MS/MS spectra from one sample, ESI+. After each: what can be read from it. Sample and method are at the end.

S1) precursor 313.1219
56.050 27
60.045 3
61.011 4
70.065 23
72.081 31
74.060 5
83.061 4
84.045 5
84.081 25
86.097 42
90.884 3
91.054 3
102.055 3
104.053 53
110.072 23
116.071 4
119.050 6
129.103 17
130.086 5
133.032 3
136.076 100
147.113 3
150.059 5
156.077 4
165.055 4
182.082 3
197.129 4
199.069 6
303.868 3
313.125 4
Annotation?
Tentatively Tyr-Met, CSCCC(NC(=O)C(N)Cc1ccc(O)cc1)C(=O)O or a related isomer (C14H20N2O4S, [M+H]+). Likely class: Carboxylic acids and derivatives. RT 0.8 min.
Chance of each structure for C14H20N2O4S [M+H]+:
  Tyr-Met, CSCCC(NC(=O)C(N)Cc1ccc(O)cc1)C(=O)O 0.62
  Methionyl-tyrosine, CSCCC(N)C(=O)NC(Cc1ccc(O)cc1)C(=O)O 0.05
  not listed 0.33
Fragment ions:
  313.125: precursor
  165.055: C9H9O3+ loss of C5H12N2OS
  150.059: C5H12NO2S+ loss of C9H9NO2
  136.076: C8H10NO+ loss of C6H11NO3S
  130.086: C6H12NO2+ loss of C8H9NO2S
  129.103: C6H13N2O+ loss of C8H8O3S
  119.050: C8H7O+ loss of C6H14N2O3S
  104.053: C4H10NS+
  86.097: C5H12N+
  84.081: C5H10N+
  84.045: C4H6NO+
  83.061: C4H7N2+
  74.060: C3H8NO+
  72.081: C4H10N+
  70.065: C4H8N+
  61.011: C2H5S+
  56.050: C3H6N+

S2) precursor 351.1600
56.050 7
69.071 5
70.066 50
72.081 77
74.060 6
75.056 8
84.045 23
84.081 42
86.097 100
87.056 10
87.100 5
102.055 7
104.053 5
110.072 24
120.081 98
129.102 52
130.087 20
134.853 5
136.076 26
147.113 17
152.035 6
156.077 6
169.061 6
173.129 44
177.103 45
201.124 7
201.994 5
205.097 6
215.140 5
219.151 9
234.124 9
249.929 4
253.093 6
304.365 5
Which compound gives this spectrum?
Low-mass fragments fit 173.129 C8H17N2O2+, 156.077 C6H10N3O2+, 147.113 C6H15N2O2+, 136.076 C8H10NO+, 130.087 C6H12NO2+, 129.102 C6H13N2O+, 120.081 C8H10N+, 110.072 C5H8N3+, 102.055 C4H8NO2+, 87.056 C3H7N2O+, 86.097 C5H12N+, 84.081 C5H10N+, 84.045 C4H6NO+, 75.056 C2H7N2O+, 74.060 C3H8NO+, 72.081 C4H10N+, 70.066 C4H8N+, 56.050 C3H6N+. Tentative formulas, best first: C15H23N6O2S+, score 0.32. RT 0.9 min.

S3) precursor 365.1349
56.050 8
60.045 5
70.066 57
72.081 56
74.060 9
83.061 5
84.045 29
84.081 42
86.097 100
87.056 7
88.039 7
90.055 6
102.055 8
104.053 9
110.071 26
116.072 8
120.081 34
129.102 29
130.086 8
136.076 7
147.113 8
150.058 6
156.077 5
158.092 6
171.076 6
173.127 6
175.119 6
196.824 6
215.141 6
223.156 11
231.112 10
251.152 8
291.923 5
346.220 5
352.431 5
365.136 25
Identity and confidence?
Tentative composition C17H21N2O7+. This ion alone may not settle the call. RT 1.0 min.
Fragment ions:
  365.136: precursor
  171.076: C7H11N2O3+ loss of C10H10O4
  147.113: C6H15N2O2+
  136.076: C8H10NO+
  130.086: C6H12NO2+
  129.102: C6H13N2O+
  120.081: C8H10N+
  116.072: C5H10NO2+
  102.055: C4H8NO2+
  90.055: C3H8NO2+
  88.039: C3H6NO2+
  87.056: C3H7N2O+
  86.097: C5H12N+
  84.081: C5H10N+
  84.045: C4H6NO+
  83.061: C4H7N2+
  74.060: C3H8NO+
  72.081: C4H10N+
  70.066: C4H8N+
  60.045: C2H6NO+
  56.050: C3H6N+

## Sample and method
Species: Mus musculus
Acquired on: Q Exactive
Sample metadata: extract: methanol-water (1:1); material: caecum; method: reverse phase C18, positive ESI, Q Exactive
Project: ABX 3D Mouse Plates 1-16
